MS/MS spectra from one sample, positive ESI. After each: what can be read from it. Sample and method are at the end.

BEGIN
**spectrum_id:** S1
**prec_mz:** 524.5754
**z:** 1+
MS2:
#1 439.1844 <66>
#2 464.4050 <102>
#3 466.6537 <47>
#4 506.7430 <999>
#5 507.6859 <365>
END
Tentative composition C35H74NO+. It comes off at 84.7 min.

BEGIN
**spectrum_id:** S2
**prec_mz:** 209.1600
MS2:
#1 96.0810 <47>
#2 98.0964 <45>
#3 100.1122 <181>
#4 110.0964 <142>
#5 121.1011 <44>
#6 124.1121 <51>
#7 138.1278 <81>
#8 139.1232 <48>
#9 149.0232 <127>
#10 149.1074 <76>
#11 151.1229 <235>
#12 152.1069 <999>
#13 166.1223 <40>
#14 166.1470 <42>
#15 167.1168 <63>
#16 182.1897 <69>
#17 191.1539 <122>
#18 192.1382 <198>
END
Formula: undetermined. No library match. It comes off at 82.4 min.

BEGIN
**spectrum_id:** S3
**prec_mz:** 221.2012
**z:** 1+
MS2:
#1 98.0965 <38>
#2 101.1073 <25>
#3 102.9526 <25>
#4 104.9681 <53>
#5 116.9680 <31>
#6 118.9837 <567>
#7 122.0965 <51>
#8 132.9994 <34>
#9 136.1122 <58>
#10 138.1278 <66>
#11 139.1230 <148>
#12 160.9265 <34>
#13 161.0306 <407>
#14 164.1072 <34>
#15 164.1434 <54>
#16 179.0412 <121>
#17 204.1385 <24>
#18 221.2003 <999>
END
Tentative composition C14H25N2+. Another ion of the same compound would help confirm this. It comes off at 82.7 min.

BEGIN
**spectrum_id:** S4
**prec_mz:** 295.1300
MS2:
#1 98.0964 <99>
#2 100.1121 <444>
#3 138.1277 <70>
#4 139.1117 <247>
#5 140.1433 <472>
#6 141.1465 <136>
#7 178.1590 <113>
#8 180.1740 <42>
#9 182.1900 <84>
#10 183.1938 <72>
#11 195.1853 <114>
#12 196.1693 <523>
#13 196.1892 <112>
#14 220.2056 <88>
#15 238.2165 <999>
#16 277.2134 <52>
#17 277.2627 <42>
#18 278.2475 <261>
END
Fragments with one fitting formula: 140.1433 C9H18N+, 138.1277 C9H16N+, 100.1121 C6H14N+, 98.0964 C6H12N+. Formula: undetermined. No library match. It comes off at 81.6 min.

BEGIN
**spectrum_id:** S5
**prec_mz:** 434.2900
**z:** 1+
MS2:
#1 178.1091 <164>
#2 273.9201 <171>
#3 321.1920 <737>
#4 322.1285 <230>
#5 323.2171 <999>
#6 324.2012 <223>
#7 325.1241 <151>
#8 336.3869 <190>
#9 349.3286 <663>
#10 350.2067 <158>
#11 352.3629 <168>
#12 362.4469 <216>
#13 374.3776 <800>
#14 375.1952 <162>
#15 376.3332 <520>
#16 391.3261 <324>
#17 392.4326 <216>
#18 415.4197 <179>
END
Tentative composition C25H40NO5+. This scan alone may not settle the call. Some main peaks are unassigned, so the spectrum may be mixed. It comes off at 82.8 min.

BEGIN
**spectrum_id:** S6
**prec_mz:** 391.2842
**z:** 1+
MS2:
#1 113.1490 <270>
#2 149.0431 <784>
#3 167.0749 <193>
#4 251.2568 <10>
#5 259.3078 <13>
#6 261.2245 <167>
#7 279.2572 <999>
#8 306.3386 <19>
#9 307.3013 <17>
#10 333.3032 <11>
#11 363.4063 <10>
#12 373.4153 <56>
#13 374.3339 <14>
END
Tentative composition C24H39O4+. This scan alone may not settle the call. Some main peaks are unassigned, so the spectrum may be mixed. It comes off at 82.2 min.

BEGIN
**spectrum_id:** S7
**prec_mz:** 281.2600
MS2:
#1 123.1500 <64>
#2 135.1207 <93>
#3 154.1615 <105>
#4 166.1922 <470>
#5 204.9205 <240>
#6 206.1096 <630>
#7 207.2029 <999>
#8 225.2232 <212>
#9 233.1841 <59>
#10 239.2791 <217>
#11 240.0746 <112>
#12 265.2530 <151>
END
Tentative composition C17H33N2O+. This scan alone may not settle the call. Some main peaks are unassigned, so the spectrum may be mixed. It comes off at 82.1 min.

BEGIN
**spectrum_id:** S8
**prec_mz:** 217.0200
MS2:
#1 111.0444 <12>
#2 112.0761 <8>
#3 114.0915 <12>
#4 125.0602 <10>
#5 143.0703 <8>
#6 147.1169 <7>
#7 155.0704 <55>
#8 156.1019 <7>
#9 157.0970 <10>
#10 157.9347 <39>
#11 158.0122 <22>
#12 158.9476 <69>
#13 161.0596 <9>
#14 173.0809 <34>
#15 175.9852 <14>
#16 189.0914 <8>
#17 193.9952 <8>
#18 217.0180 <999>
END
Formula: undetermined. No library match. It comes off at 84.8 min.

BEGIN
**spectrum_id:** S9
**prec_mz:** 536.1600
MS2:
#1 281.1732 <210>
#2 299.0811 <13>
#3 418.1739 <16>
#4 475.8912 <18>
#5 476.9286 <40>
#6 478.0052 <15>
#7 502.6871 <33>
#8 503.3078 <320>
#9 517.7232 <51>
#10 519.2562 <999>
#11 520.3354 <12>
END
Likely siloxane background ion. This scan alone may not settle the call. It comes off at 81.4 min.

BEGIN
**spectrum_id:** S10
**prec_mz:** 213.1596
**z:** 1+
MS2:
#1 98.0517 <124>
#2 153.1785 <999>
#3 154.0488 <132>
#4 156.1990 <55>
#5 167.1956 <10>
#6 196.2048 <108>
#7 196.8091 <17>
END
Ion formula C11H21N2O2+; adduct and structure open. This scan alone may not settle the call. Some main peaks are unassigned, so the spectrum may be mixed. It comes off at 82.4 min.

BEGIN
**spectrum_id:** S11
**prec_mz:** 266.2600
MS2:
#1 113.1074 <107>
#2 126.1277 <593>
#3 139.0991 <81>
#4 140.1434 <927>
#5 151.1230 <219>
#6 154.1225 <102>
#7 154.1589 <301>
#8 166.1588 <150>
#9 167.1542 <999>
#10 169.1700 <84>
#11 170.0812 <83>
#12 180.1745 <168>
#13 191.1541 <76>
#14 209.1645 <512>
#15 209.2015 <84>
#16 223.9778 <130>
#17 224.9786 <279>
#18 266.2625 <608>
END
Fragments with one fitting formula: 169.1700 C10H21N2+, 167.1542 C10H19N2+, 166.1588 C11H20N+, 154.1589 C10H20N+, 151.1230 C9H15N2+, 140.1434 C9H18N+, 126.1277 C8H16N+, 113.1074 C6H13N2+. Formula: undetermined. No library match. It comes off at 83.9 min.

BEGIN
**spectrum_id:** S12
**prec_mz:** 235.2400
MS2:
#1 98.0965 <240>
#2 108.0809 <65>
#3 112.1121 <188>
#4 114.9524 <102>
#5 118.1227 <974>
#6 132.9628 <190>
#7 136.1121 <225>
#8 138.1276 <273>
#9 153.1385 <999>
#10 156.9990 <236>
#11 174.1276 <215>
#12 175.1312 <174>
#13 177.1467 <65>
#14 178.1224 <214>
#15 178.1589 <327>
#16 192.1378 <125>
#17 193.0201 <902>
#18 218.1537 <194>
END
The ion at 118.1227 would be the monomer if this is a proton-bound dimer. Fragments with one fitting formula: 118.1227 C6H16NO+. Formula: undetermined. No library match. It comes off at 82.9 min.

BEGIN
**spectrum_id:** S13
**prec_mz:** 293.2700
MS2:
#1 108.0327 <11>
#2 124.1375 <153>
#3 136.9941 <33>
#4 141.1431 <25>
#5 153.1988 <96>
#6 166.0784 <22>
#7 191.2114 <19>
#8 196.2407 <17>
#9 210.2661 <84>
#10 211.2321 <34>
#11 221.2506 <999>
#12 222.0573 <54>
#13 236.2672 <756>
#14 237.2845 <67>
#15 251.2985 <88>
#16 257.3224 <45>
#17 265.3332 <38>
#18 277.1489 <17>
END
Ion formula C17H33N4+; adduct and structure open. This scan alone may not settle the call. Some main peaks are unassigned, so the spectrum may be mixed. It comes off at 81.6 min.

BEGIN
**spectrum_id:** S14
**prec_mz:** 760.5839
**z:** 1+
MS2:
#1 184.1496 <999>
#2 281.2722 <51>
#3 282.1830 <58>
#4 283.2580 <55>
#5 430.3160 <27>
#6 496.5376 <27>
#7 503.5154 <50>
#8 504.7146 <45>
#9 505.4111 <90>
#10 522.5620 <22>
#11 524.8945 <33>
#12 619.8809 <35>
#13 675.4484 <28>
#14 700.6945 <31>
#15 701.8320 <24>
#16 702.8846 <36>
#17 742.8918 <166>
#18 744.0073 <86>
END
Ion formula C42H83NO8P+; adduct and structure open. Some main peaks are unassigned, so the spectrum may be mixed. It comes off at 83.3 min.

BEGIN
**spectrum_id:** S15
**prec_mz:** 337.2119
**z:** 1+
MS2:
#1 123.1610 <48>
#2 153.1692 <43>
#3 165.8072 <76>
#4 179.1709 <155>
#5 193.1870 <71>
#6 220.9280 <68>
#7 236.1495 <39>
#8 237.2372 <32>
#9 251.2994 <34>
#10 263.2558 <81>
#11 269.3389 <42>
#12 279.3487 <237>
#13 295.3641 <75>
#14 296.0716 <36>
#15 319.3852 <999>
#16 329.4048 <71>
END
Tentative composition C18H29N2O4+. Some main peaks are unassigned, so the spectrum may be mixed. It comes off at 82.6 min.

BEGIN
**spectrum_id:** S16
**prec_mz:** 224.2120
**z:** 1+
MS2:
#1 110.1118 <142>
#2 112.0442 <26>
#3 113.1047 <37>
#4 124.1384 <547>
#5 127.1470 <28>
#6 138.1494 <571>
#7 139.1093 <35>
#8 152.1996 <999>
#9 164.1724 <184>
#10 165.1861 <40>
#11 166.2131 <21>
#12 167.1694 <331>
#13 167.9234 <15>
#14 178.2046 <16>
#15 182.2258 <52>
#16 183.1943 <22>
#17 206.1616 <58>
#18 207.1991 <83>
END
Ion formula C13H26N3+; adduct and structure open. This scan alone may not settle the call. Some main peaks are unassigned, so the spectrum may be mixed. It comes off at 84.3 min.

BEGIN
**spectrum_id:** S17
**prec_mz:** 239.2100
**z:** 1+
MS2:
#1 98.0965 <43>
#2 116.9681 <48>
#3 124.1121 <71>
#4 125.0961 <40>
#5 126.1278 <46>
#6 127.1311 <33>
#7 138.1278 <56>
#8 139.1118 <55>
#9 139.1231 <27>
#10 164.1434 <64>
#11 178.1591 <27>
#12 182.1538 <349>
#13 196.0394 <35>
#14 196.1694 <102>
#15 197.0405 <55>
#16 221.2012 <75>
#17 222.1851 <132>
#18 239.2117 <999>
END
Likely formula C14H26N2O ([M+H]+, ion C14H27N2O+). It comes off at 82.5 min.
Assigned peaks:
m/z 239.2117 precursor
m/z 222.1851 C14H24NO+
m/z 221.2012 C14H25N2+
m/z 196.1694 C12H22NO+
m/z 182.1538 C11H20NO+
m/z 178.1591 C12H20N+
m/z 164.1434 C11H18N+
m/z 139.1231 C8H15N2+
m/z 139.1118 C9H15O+
m/z 138.1278 C9H16N+
m/z 126.1278 C8H16N+
m/z 125.0961 C8H13O+
m/z 124.1121 C8H14N+
m/z 98.0965 C6H12N+

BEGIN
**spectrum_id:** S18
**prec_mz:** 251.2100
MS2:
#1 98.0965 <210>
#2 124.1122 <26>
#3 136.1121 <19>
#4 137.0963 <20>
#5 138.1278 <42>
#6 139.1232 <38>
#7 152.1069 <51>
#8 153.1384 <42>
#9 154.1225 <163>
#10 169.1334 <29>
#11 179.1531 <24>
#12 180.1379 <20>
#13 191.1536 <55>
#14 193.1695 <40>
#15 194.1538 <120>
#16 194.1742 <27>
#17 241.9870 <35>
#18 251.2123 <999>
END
Ranked ion formulas (unconfirmed): C15H27N2O+ (score 0.75, explains 91%). If right, neutral C15H26N2O, [M+H]+. Under C15H27N2O+: fragments: 194.1538 C12H20NO+, 193.1695 C12H21N2+, 191.1536 C12H19N2+, 180.1379 C11H18NO+, 179.1531 C11H19N2+, 169.1334 C9H17N2O+, 154.1225 C9H16NO+, 153.1384 C9H17N2+, 152.1069 C9H14NO+, 139.1232 C8H15N2+, 138.1278 C9H16N+, 137.0963 C9H13O+, 136.1121 C9H14N+, 124.1122 C8H14N+, 98.0965 C6H12N+. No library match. It comes off at 82.1 min.

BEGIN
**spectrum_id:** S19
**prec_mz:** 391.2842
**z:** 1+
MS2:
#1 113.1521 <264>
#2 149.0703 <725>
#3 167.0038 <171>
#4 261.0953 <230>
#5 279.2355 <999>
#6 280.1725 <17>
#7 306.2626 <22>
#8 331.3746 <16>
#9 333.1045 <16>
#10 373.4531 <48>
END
Tentative composition C24H39O4+. This scan alone may not settle the call. Some main peaks are unassigned, so the spectrum may be mixed. It comes off at 84.2 min.

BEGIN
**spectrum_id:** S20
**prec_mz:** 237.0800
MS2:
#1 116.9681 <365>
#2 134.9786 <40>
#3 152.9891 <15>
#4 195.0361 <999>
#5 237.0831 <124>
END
Probably not a sample metabolite as such: calcium adduct ion, CaC8H21O3S+. It comes off at 82.5 min.

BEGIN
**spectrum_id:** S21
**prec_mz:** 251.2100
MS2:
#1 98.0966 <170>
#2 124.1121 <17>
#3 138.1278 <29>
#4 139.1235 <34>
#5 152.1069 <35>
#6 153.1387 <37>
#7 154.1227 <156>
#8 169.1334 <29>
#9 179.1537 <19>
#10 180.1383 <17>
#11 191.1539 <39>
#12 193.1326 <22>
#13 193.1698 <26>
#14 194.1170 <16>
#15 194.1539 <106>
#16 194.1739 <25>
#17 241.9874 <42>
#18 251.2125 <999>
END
Ranked ion formulas (unconfirmed): C15H27N2O+ (score 0.85, explains 87%). If right, neutral C15H26N2O, [M+H]+. Under C15H27N2O+: peaks explained: 194.1539 C12H20NO+, 193.1698 C12H21N2+, 193.1326 C11H17N2O+, 191.1539 C12H19N2+, 180.1383 C11H18NO+, 179.1537 C11H19N2+, 169.1334 C9H17N2O+, 154.1227 C9H16NO+, 153.1387 C9H17N2+, 152.1069 C9H14NO+, 139.1235 C8H15N2+, 138.1278 C9H16N+, 124.1121 C8H14N+, 98.0966 C6H12N+. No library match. It comes off at 85.2 min.

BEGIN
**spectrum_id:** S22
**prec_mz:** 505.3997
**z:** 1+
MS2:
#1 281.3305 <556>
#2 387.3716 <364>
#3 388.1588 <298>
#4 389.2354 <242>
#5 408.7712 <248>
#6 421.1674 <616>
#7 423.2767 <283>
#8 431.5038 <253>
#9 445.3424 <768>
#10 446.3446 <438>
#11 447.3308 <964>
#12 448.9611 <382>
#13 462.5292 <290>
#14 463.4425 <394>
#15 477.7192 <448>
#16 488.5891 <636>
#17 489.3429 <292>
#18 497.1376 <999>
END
Tentative composition C30H53N2O4+. Some main peaks are unassigned, so the spectrum may be mixed. It comes off at 83.8 min.

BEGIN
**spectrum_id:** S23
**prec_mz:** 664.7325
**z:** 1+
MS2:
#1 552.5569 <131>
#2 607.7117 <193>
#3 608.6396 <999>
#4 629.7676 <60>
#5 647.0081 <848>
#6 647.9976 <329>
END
Likely inorganic or metal-containing ion. It comes off at 83.3 min.

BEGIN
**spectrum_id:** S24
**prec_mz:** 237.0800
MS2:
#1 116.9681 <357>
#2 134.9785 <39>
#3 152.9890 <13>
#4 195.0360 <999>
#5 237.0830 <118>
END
Probably not a sample metabolite as such: calcium adduct ion, CaC8H21O3S+. It comes off at 84.6 min.

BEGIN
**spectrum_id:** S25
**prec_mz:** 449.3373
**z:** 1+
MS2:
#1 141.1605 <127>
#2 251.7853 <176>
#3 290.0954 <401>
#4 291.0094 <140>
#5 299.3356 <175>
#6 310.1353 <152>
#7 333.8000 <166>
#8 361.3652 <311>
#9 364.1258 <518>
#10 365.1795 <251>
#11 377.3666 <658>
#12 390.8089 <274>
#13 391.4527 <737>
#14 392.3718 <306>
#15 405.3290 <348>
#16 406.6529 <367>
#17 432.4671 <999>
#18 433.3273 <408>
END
Tentative composition C26H45N2O4+. This scan alone may not settle the call. Some main peaks are unassigned, so the spectrum may be mixed. It comes off at 81.8 min.

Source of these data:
Source: Homo sapiens
Instrument: LTQ Orbitrap Velos
Material: primary human airway epithelial cells
Time: 48 h
Method: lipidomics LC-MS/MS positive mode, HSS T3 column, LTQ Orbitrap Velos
Treatment: icMERS-CoV infection
Data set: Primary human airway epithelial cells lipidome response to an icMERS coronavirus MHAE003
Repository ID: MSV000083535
